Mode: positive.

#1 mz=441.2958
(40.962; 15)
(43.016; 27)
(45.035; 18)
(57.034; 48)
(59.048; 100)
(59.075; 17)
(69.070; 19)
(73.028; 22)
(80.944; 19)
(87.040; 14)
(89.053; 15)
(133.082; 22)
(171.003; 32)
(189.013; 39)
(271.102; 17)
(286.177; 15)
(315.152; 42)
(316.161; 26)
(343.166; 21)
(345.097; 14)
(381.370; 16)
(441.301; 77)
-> By mass alone: 73.028 C3H5O2+, 69.070 C5H9+, 57.034 C3H5O+. Observed at 8.0 min. CE 30.

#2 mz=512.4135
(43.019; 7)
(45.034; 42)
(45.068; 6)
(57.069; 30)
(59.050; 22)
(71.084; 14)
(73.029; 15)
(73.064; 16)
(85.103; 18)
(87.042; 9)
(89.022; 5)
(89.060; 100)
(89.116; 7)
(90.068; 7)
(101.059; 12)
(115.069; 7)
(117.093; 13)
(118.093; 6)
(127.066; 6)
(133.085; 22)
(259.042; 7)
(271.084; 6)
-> Ion formula probably C26H58NO8+. This spectrum alone may not be enough to confirm it. Observed at 8.0 min. CE 30.
Candidates for C26H54O8 [M+NH4]+, with the chance of each: Dodecylheptaglycol, CCCCCCCCCCCCOCCOCCOCCOCCOCCOCCOCCO, p=0.38; other, p=0.62
Annotated peaks: 43.019 = C2H3O+; 45.034 = C2H5O+; 57.069 = C4H9+; 73.029 = C3H5O2+; 73.064 = C4H9O+; 89.060 = C4H9O2+

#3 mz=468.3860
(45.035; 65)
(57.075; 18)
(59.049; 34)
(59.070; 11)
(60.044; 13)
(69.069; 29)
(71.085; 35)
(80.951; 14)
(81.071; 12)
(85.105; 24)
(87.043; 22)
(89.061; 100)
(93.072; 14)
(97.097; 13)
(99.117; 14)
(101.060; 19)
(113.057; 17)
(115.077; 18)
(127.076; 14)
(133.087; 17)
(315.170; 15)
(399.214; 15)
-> By mass alone: 133.087 C6H13O3+, 101.060 C5H9O2+, 99.117 C7H15+, 81.071 C6H9+, 71.085 C5H11+, 69.069 C5H9+, 60.044 C2H6NO+, 59.049 C3H7O+. Observed at 8.0 min. CE 30.

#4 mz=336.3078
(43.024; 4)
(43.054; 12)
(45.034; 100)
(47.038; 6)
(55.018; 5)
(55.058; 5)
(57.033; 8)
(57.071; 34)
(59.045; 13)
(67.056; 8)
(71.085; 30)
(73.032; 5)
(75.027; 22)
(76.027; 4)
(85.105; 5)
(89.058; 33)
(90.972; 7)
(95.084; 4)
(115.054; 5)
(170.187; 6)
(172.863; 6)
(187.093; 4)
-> By mass alone: 57.033 C3H5O+, 55.018 C3H3O+, 45.034 C2H5O+, 43.054 C3H7+. Observed at 8.1 min. CE 30.

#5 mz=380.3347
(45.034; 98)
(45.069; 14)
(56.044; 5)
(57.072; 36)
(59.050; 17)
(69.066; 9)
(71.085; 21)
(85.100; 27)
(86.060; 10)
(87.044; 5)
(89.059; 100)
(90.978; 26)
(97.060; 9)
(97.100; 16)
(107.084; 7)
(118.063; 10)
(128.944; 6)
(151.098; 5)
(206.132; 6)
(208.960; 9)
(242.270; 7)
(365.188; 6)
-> By mass alone: 89.059 C4H9O2+, 87.044 C4H7O2+, 86.060 C4H8NO+, 71.085 C5H11+, 45.034 C2H5O+. Observed at 8.1 min. CE 30.

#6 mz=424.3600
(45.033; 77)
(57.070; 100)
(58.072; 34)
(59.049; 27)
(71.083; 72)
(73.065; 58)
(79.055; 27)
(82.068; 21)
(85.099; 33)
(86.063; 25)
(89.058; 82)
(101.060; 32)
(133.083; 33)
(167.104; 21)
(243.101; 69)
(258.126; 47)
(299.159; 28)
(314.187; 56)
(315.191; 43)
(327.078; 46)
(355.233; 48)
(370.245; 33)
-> By mass alone: 101.060 C5H9O2+, 79.055 C6H7+, 73.065 C4H9O+, 59.049 C3H7O+, 57.070 C4H9+, 45.033 C2H5O+. Observed at 8.1 min. CE 30.

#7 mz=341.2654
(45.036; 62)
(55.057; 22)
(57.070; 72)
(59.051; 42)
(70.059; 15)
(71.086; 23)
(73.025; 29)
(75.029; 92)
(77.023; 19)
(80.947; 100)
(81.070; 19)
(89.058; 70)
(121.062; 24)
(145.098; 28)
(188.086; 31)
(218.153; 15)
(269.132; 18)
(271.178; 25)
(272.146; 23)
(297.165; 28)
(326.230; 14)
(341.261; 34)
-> By mass alone: 81.070 C6H9+, 77.023 C2H5O3+, 71.086 C5H11+, 57.070 C4H9+. Observed at 8.1 min. CE 30.

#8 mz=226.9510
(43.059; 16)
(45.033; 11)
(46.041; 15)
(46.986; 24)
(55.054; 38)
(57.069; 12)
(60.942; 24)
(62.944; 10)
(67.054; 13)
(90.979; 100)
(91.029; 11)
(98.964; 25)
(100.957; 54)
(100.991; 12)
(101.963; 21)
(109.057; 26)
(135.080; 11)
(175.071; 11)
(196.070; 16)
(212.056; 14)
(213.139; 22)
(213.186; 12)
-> Unassigned. Observed at 8.1 min. CE 30.

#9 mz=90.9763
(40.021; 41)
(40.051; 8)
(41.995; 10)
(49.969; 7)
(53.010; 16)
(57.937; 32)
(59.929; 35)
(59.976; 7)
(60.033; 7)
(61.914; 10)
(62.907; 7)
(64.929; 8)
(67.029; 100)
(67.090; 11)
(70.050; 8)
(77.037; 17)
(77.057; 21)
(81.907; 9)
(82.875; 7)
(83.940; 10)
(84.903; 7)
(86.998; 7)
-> Unassigned. Observed at 8.2 min. CE 30.

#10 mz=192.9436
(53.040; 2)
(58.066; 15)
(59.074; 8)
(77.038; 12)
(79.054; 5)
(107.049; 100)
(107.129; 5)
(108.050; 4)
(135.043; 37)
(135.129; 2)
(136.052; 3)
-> No confident match or formula. Observed at 8.3 min. CE 30.

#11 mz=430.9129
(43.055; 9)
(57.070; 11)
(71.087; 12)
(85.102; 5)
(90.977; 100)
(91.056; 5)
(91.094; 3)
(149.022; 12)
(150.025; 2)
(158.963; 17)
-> Reads as salt cluster ion (C6H6O12Na7+). Observed at 8.3 min. CE 30.

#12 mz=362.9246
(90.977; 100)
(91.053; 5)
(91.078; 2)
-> Likely inorganic or metal-containing ion. Observed at 8.3 min. CE 30.

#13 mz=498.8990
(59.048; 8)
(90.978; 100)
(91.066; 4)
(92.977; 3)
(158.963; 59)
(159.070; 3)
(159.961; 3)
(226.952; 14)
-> Reads as salt cluster ion (C7H3O10F6Na6+). Observed at 8.4 min. CE 30.

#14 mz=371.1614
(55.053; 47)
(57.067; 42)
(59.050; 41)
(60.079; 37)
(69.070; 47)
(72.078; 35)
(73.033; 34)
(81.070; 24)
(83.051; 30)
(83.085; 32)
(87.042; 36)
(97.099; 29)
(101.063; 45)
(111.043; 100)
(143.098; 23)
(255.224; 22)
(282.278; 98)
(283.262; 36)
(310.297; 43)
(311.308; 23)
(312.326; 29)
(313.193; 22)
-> By mass alone: 83.085 C6H11+, 81.070 C6H9+, 69.070 C5H9+. Observed at 8.4 min. CE 30.

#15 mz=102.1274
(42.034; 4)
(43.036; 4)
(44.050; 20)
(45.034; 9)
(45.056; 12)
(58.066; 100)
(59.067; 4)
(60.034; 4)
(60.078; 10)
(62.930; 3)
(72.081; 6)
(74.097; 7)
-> Ion formula probably C6H16N+. This spectrum alone may not be enough to confirm it. Observed at 8.4 min. CE 30.
Candidates for C6H15N [M+H]+, with the chance of each: hexylamine, CCCCCCN, p=0.11; Dipropylamine, CCCNCCC, p=0.03; other, p=0.86
Annotated peaks: 44.050 = C2H6N+ (loss of C4H10); 58.066 = C3H8N+ (loss of C3H8); 72.081 = C4H10N+ (loss of C2H6); 74.097 = C4H12N+ (loss of C2H4)

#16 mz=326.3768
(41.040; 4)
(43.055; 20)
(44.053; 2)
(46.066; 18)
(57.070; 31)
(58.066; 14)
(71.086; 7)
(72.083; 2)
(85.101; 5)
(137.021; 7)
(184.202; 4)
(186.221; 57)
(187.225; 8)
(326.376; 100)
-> By mass alone: 85.101 C6H13+, 71.086 C5H11+, 57.070 C4H9+, 46.066 C2H8N+. Observed at 8.4 min. CE 30.

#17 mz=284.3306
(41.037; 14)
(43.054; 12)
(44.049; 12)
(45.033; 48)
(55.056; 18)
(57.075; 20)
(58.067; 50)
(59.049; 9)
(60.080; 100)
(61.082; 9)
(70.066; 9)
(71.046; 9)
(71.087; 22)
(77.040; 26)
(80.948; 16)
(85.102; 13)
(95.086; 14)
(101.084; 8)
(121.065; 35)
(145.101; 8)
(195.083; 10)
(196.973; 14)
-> Ion formula probably C19H42N+. This spectrum alone may not be enough to confirm it. Observed at 8.4 min. CE 30.

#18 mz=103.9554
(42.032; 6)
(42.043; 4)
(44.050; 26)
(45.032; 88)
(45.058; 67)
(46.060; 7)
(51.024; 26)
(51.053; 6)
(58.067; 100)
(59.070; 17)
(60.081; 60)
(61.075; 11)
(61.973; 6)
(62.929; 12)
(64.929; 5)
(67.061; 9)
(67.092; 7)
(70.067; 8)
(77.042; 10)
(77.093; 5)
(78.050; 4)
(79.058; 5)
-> No annotation. Observed at 8.5 min. CE 30.

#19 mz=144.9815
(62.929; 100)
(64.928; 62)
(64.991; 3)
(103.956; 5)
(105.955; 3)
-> Likely inorganic or metal-containing ion. Observed at 8.5 min. CE 30.

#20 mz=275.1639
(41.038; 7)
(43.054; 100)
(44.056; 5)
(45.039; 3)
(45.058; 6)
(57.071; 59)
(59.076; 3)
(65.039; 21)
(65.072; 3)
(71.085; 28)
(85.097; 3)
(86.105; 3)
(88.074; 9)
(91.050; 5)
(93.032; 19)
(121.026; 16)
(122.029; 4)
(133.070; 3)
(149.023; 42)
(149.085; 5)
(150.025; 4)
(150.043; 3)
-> Ion formula probably C17H23O3+. Likely class: Benzene and substituted derivatives. Observed at 8.5 min. CE 30.
Candidates for C17H24O4 [M+H-H2O]+, with the chance of each: 2-(3,5,5-trimethylhexoxycarbonyl)benzoic acid, CC(CCOC(=O)c1ccccc1C(=O)O)CC(C)(C)C, p=0.17; monoisononyl phthalate, CC(C)CCCCCCOC(=O)c1ccccc1C(=O)O, p=0.17; 2-nonoxycarbonylbenzoic acid, CCCCCCCCCOC(=O)c1ccccc1C(=O)O, p=0.06; other, p=0.60
Annotated peaks: 41.038 = C3H5+; 43.054 = C3H7+; 57.071 = C4H9+; 65.039 = C5H5+; 71.085 = C5H11+; 149.023 = C8H5O3+

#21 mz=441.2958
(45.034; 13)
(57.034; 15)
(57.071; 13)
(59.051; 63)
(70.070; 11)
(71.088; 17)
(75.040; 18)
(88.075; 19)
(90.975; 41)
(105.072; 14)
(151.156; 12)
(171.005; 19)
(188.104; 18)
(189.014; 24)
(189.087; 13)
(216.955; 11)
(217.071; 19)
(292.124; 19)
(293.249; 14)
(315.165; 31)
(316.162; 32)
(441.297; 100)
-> Ion formula C26H42NaO4+; adduct and structure open. This ion alone may not settle the call. Observed at 8.5 min. CE 30.

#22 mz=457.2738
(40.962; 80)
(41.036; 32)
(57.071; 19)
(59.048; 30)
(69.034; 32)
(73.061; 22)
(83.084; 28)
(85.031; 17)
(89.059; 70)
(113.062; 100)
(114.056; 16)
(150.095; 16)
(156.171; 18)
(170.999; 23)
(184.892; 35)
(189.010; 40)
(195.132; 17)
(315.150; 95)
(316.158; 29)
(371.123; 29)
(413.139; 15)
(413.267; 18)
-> By mass alone: 89.059 C4H9O2+, 69.034 C4H5O+. Observed at 8.6 min. CE 30.

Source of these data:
MS platform: Agilent 6530 QTOF
Run type: pooled QC
Method: metabolomics, positive mode, reversed phase C18, Agilent 6530 QTOF
Sample: material: Blood (serum); chromatography: Reversed phase; Agilent ZORBAX Eclipse Plus C18 (50 x 2.1mm,1.8um)
Project: A multi-omic census reveals obesity-associated microRNA miR-let-7 as novel instigator of adipose mitochondrial dysfunction and of intergenerational metabolic decline.
